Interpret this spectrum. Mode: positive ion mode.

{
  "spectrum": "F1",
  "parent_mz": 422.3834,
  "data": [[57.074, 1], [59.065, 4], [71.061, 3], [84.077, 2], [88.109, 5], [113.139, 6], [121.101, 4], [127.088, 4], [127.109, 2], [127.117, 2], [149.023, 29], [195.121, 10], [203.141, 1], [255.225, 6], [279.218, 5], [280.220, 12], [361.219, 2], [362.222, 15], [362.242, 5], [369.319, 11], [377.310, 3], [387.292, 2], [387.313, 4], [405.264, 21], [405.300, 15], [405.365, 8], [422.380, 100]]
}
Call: Small ions: 121.101 C9H13+, 71.061 C3H7N2+. RT 2.2 min.

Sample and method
Source: Homo sapiens
Sample: treatment: BSA-oleic acid; dose: 200 uM; method: positive mode QTOF; genotype: TM6SF2 wild type overexpression; strain: HuH-7_Lok; material: cells; medium: delipidated serum DMEM; time: 24 hours
Study: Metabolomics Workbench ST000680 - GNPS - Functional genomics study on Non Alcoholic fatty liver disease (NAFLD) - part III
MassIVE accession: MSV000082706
